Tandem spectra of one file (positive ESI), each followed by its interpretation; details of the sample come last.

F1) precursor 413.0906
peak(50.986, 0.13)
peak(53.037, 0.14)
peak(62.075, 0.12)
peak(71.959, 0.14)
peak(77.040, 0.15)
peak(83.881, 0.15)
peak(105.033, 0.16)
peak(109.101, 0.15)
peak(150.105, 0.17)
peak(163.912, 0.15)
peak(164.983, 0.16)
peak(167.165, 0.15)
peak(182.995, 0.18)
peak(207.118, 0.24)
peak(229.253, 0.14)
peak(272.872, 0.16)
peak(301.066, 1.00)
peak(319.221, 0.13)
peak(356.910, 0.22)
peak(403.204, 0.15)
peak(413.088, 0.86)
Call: Ranked ion formulas (unconfirmed): C20H18FN4OS2+ (score 0.77, explains 36%). Top candidate: [M+H]+ of C20H17FN4OS2. Assuming C20H18FN4OS2+: fragment formulas: 164.983 C5H6FOS2+, 109.101 C8H13+, 105.033 C7H5O+, 77.040 C3H6FO+. It comes off at 9.7 min.

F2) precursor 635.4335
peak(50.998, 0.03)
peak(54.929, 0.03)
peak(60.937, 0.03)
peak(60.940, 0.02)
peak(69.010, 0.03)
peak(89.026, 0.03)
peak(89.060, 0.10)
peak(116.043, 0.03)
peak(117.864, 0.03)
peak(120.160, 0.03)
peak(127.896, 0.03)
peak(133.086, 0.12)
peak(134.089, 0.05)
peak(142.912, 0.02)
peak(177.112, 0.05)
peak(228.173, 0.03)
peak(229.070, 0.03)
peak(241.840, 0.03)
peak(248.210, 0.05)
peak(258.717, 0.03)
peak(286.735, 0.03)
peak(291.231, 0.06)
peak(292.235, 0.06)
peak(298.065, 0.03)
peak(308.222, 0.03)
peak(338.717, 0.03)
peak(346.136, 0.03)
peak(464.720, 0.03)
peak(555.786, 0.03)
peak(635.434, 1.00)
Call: Tentative composition C31H64NaO11+. Another ion of the same compound would help confirm this. It comes off at 9.8 min.

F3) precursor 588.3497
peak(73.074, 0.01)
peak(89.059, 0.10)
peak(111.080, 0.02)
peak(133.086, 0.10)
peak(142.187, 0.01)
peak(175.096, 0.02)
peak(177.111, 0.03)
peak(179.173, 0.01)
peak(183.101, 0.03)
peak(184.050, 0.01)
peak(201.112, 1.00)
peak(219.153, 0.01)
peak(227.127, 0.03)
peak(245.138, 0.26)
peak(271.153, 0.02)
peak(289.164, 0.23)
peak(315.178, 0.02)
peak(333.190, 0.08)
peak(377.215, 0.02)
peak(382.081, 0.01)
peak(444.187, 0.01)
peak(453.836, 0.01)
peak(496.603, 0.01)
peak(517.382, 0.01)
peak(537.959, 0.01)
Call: Ranked ion formulas (unconfirmed): C28H50N3O10+ (score 0.12, explains 87%). It comes off at 5.5 min.

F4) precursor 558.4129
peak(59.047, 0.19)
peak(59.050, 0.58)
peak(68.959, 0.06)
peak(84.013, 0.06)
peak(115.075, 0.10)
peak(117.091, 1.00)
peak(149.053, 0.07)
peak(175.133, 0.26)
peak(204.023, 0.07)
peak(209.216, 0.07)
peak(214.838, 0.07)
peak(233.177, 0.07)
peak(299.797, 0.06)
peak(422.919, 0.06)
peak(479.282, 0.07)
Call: Not annotated. It comes off at 7.8 min.

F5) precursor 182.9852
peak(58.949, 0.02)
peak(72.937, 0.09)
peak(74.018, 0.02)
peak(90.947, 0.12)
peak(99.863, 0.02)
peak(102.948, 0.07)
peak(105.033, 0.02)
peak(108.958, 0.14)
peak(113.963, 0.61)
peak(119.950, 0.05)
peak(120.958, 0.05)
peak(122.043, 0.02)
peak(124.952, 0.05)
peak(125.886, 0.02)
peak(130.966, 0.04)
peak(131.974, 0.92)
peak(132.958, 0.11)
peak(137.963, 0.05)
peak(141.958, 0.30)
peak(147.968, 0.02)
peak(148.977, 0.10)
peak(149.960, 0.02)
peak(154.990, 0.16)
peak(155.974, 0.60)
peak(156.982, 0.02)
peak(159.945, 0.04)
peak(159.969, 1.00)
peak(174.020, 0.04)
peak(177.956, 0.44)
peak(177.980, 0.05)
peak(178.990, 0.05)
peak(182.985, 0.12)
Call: Likely inorganic or metal-containing ion. It comes off at 9.8 min.

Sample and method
Instrument: LTQ Orbitrap Elite
Run type: blank
Project: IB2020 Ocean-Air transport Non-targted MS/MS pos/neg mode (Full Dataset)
